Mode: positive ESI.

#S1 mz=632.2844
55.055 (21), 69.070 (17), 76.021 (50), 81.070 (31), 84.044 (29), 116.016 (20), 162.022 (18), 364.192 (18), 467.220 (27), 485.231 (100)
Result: Low-mass fragments fit 84.044 C4H6NO+, 81.070 C6H9+, 69.070 C5H9+, 55.055 C4H7+. Commonly read as 84.044 (glutamate or glutamine fragment), though other structures fit. Formula: undetermined. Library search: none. CE 27.5.

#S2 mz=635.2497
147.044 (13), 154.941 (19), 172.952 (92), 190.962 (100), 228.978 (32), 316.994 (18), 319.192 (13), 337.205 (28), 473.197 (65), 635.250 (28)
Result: Precursor loses C6H10O5 to 473.197. Tentative formulas, best first: C30H44NaO11S+ (92% of fragment height). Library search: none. CE 27.5.

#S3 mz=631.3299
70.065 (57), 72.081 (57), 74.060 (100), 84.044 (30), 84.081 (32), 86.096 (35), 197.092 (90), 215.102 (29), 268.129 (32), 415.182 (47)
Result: Low-mass fragments fit 86.096 C5H12N+, 84.081 C5H10N+, 84.044 C4H6NO+, 74.060 C3H8NO+, 72.081 C4H10N+, 70.065 C4H8N+. Commonly read as 86.096 (leucine or isoleucine immonium), 84.081 (lysine or pipecolate immonium), 84.044 (glutamate or glutamine fragment), though other structures fit. Formula: undetermined. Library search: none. CE 27.5.

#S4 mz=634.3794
81.070 (65, C6H9+), 95.085 (62, C7H11+), 105.070 (48, C8H9+), 107.085 (51, C8H11+), 119.085 (41, C9H11+), 133.101 (44, C10H13+), 147.117 (40, C11H15+), 229.194 (89, C17H25+), 269.225 (46, C20H29+), 287.236 (100, C20H31O+)
Result: C31H56NO12+; most likely C31H52O12 as [M+NH4]+. No structure assigned. Class: Prenol lipids. Estimated probability 0.80. CE 27.5.

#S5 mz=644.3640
85.028 (12, C4H5O2+), 95.085 (18, C7H11+), 105.070 (11, C8H9+), 109.101 (13, C8H13+), 119.085 (11, C9H11+), 121.065 (41, C8H9O+), 147.080 (8, C10H11O+), 173.132 (31, C13H17+), 285.220 (14, C20H29O+), 303.231 (100, C20H31O2+)
Result: Ion formula probably C32H54NO12+. Estimated probability 0.59. CE 27.5.
Structure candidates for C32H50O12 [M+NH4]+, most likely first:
leucasperoside B, C=CC1(C)C=C2C(=O)CC3C(C)(C)C(OC4OC(CO)C(O)C(O)C4OC4OC(CO)C(O)C(O)C4O)CCC3(C)C2CC1 (0.15)
none of these (0.85)

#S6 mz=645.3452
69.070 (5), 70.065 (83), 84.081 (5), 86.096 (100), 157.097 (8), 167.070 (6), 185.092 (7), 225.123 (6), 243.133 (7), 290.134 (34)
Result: Low-mass fragments fit 157.097 C7H13N2O2+, 86.096 C5H12N+, 70.065 C4H8N+. Commonly read as 86.096 (leucine or isoleucine immonium), 70.065 (proline immonium), though other structures fit. Tentative formulas, best first: C28H49N6O11+ (100% of fragment height). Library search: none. CE 27.5.

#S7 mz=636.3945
69.033 (38, C4H5O+), 81.070 (100, C6H9+), 93.070 (79, C7H9+), 95.085 (54, C7H11+), 105.070 (44, C8H9+), 107.085 (71, C8H11+), 109.101 (65, C8H13+), 119.086 (42, C9H11+), 121.101 (56, C9H13+), 149.132 (41, C11H17+)
Result: Ion formula probably C31H58NO12+. Estimated probability 0.86. CE 27.5.

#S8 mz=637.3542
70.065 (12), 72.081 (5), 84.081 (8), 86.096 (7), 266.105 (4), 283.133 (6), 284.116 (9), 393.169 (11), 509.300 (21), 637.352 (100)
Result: Low-mass fragments fit 86.096 C5H12N+, 84.081 C5H10N+, 72.081 C4H10N+, 70.065 C4H8N+. Commonly read as 86.096 (leucine or isoleucine immonium), 84.081 (lysine or pipecolate immonium), 70.065 (proline immonium), though other structures fit. Formula: undetermined. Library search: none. CE 27.5.

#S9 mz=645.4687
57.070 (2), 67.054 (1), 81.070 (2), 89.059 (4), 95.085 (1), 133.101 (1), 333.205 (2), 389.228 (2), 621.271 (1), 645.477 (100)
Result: Low-mass fragments fit 133.101 C10H13+, 95.085 C7H11+, 89.059 C4H9O2+, 81.070 C6H9+, 67.054 C5H7+, 57.070 C4H9+. Commonly read as 89.059 (polyethylene glycol unit), though other structures fit. Tentative formulas, best first: C34H65N2O9+ (89% of fragment height); C37H66NaO7+ (89% of fragment height). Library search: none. CE 27.5.

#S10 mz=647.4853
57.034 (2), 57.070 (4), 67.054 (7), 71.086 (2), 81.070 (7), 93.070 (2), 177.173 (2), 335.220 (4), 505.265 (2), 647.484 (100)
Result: Low-mass fragments fit 93.070 C7H9+, 81.070 C6H9+, 71.086 C5H11+, 67.054 C5H7+, 57.070 C4H9+, 57.034 C3H5O+. Tentative formulas, best first: C37H68NaO7+ (67% of fragment height). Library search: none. CE 27.5.

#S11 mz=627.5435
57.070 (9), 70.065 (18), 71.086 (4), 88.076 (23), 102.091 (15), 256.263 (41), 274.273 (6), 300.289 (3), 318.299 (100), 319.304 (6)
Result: Low-mass fragments fit 102.091 C5H12NO+, 88.076 C4H10NO+, 70.065 C4H8N+, 57.070 C4H9+. Commonly read as 70.065 (proline immonium), though other structures fit. Tentative formulas, best first: C40H71N2O3+ (91% of fragment height). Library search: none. CE 27.5.

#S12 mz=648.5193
67.054 (90, C5H7+), 79.054 (58, C6H7+), 81.070 (100, C6H9+), 91.054 (65, C7H7+), 93.070 (59, C7H9+), 95.085 (71, C7H11+), 105.070 (60, C8H9+), 119.085 (50, C9H11+), 133.101 (49, C10H13+), 259.205 (39, C18H27O+)
Result: Ion formula probably C39H70NO6+. CE 27.5.

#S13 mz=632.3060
158.072 (38, C11H10O+•), 159.080 (33, C11H11O+), 173.096 (55, C12H13O+), 187.075 (61, C12H11O2+), 201.091 (55, C13H13O2+), 219.102 (31, C13H15O3+), 233.117 (100, C14H17O3+), 234.124 (39, C14H18O3+•), 235.132 (35, C14H19O3+), 329.102 (87, C18H17O6+)
Result: Ion formula probably C33H46NO11+. Estimated probability 0.55. CE 27.5.

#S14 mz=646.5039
67.054 (86, C5H7+), 79.054 (100, C6H7+), 81.070 (87, C6H9+), 91.054 (92, C7H7+), 93.070 (75, C7H9+), 95.085 (62, C7H11+), 105.070 (90, C8H9+), 119.086 (54, C9H11+), 133.101 (51, C10H13+), 335.258 (45, C21H35O3+)
Result: Ion formula probably C39H68NO6+. CE 27.5.

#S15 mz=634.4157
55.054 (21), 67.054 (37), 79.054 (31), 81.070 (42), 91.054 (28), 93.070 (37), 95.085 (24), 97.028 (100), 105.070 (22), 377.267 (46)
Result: Low-mass fragments fit 105.070 C8H9+, 97.028 C5H5O2+, 95.085 C7H11+, 93.070 C7H9+, 91.054 C7H7+, 81.070 C6H9+, 79.054 C6H7+, 67.054 C5H7+, 55.054 C4H7+. Commonly read as 91.054 (benzyl or tropylium), though other structures fit. Formula: undetermined. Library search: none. CE 27.5.

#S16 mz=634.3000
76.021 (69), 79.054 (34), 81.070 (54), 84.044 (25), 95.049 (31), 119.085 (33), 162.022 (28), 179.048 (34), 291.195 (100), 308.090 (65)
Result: Low-mass fragments fit 119.085 C9H11+, 95.049 C6H7O+, 84.044 C4H6NO+, 81.070 C6H9+, 79.054 C6H7+. Commonly read as 84.044 (glutamate or glutamine fragment), though other structures fit. Formula: undetermined. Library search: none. CE 27.5.

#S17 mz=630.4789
57.070 (47, C4H9+), 71.086 (27, C5H11+), 73.065 (8, C4H9O+), 85.101 (15, C6H13+), 87.044 (11, C4H7O2+), 89.060 (100, C4H9O2+), 107.070 (8, C4H11O3+), 133.086 (31, C6H13O3+), 177.112 (18, C8H17O4+), 613.448 (10)
Result: Tentatively CCCCCCCCCCCOCCOCCOCCOCCOCCOCCOCCOCCOCCOCCO or a related isomer (C31H64O11, [M+NH4]+). Estimated probability 0.60. CE 27.5.
Structure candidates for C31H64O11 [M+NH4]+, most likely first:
CCCCCCCCCCCOCCOCCOCCOCCOCCOCCOCCOCCOCCOCCO (0.60)
none of these (0.40)

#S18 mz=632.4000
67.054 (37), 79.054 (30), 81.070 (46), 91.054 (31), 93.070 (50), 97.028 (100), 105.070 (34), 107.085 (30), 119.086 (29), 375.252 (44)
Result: Tentative formulas, best first: C32H58NO11+ (94% of fragment height). Top candidate: [M+NH4]+ of C32H54O11. Under C32H58NO11+: main product ions: 119.086 C9H11+, 107.085 C8H11+, 105.070 C8H9+, 97.028 C5H5O2+, 93.070 C7H9+, 91.054 C7H7+, 81.070 C6H9+, 79.054 C6H7+, 67.054 C5H7+. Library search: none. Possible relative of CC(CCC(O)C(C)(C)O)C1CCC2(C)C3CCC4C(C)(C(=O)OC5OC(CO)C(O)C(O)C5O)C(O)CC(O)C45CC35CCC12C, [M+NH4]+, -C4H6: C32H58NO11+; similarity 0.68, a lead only. CE 27.5.

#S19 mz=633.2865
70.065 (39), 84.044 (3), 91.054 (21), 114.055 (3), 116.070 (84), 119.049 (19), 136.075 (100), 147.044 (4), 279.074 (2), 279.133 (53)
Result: Tentative formulas, best first: C28H45N2O14+ (96% of fragment height). Under C28H45N2O14+: fragment formulas: 279.133 C14H19N2O4+, 136.075 C8H10NO+, 119.049 C8H7O+, 116.070 C5H10NO2+, 91.054 C7H7+, 70.065 C4H8N+. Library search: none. CE 27.5.

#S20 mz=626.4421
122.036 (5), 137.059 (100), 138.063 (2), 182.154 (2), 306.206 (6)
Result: Tentative formulas, best first: C38H60NO6+ (94% of fragment height). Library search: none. CE 27.5.

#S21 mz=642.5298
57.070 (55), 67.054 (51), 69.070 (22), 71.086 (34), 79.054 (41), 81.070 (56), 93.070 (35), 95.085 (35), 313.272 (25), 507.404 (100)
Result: Tentative formulas, best first: C37H72NO7+ (87% of fragment height). Under C37H72NO7+: peaks explained: 313.272 C19H37O3+, 95.085 C7H11+, 93.070 C7H9+, 81.070 C6H9+, 79.054 C6H7+, 71.086 C5H11+, 69.070 C5H9+, 67.054 C5H7+, 57.070 C4H9+. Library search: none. CE 27.5.

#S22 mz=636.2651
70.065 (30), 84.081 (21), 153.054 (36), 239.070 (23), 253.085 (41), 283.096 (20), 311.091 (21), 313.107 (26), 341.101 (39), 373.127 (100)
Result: Tentative formulas, best first: C31H42NO13+ (100% of fragment height). Under C31H42NO13+: fragments: 373.127 C20H21O7+, 341.101 C19H17O6+, 313.107 C18H17O5+, 311.091 C18H15O5+, 283.096 C17H15O4+, 253.085 C16H13O3+, 239.070 C15H11O3+, 153.054 C8H9O3+. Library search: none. CE 27.5.

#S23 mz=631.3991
91.054 (16, C7H7+), 95.085 (7, C7H11+), 105.070 (6, C8H9+), 107.085 (5, C8H11+), 119.049 (33, C8H7O+), 119.085 (6, C9H11+), 133.101 (7, C10H13+), 147.044 (100, C9H7O2+), 205.159 (27, C14H21O+), 631.397 (15, precursor)
Result: Ion formula probably C40H55O6+. Estimated probability 0.59. CE 27.5.

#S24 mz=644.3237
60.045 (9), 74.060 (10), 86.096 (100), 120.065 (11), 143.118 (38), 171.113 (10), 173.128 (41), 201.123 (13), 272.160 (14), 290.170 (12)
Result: Low-mass fragments fit 173.128 C8H17N2O2+, 171.113 C8H15N2O2+, 143.118 C7H15N2O+, 120.065 C4H10NO3+, 86.096 C5H12N+, 74.060 C3H8NO+, 60.045 C2H6NO+. Commonly read as 86.096 (leucine or isoleucine immonium), though other structures fit. Formula: undetermined. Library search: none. CE 27.5.

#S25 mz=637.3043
57.070 (63, C4H9+), 83.049 (92, C5H7O+), 91.054 (18, C7H7+), 147.117 (49, C11H15+), 175.015 (14, C6H8O4P+), 337.023 (89, C11H15O8P2+), 393.085 (23, C15H23O8P2+), 525.178 (22, C25H35O8P2+), 581.242 (100, C29H43O8P2+ (loss of C4H8)), 637.303 (48, precursor)
Result: Ion formula probably C33H51O8P2+. Estimated probability 0.66. CE 27.5.
Structure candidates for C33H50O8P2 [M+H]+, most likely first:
CC(C)(C)c1ccc(OP2(=O)OCC3(CO2)COP(=O)(Oc2ccc(C(C)(C)C)cc2C(C)(C)C)OC3)c(C(C)(C)C)c1 (0.49)
none of these (0.51)

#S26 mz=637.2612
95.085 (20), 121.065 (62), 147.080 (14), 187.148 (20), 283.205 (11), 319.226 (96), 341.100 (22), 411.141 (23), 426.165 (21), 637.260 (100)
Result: Low-mass fragments fit 121.065 C8H9O+, 95.085 C7H11+. Tentative formulas, best first: C33H42NaO11+ (100% of fragment height). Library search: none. CE 27.5.

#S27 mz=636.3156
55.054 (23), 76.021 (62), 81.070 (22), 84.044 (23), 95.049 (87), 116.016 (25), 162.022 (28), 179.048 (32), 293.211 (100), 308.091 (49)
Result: Low-mass fragments fit 95.049 C6H7O+, 84.044 C4H6NO+, 81.070 C6H9+, 55.054 C4H7+. Commonly read as 84.044 (glutamate or glutamine fragment), though other structures fit. Formula: undetermined. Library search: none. CE 27.5.

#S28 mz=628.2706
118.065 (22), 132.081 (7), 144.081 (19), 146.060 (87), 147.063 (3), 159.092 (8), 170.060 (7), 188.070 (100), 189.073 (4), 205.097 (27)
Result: Low-mass fragments fit 159.092 C10H11N2+, 144.081 C10H10N+, 132.081 C9H10N+, 118.065 C8H8N+. Tentative formulas, best first: C28H42N3O13+ (98% of fragment height). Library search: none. CE 27.5.

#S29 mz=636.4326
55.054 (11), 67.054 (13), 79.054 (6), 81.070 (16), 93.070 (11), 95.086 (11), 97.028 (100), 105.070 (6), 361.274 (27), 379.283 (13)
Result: Low-mass fragments fit 105.070 C8H9+, 97.028 C5H5O2+, 95.086 C7H11+, 93.070 C7H9+, 81.070 C6H9+, 79.054 C6H7+, 67.054 C5H7+, 55.054 C4H7+. Formula: undetermined. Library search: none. CE 27.5.

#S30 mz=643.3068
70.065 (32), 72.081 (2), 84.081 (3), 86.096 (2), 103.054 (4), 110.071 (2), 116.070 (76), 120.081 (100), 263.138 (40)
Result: Low-mass fragments fit 120.081 C8H10N+, 116.070 C5H10NO2+, 70.065 C4H8N+. Commonly read as 120.081 (phenylalanine immonium), 70.065 (proline immonium), though other structures fit. Tentative formulas, best first: C30H47N2O13+ (92% of fragment height). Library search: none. CE 27.5.

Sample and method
Study organism: Manihot esculenta
MS platform: Q Exactive
Project: Reference metabolome of Manihot esculenta, several tissues, redundant spectra removed
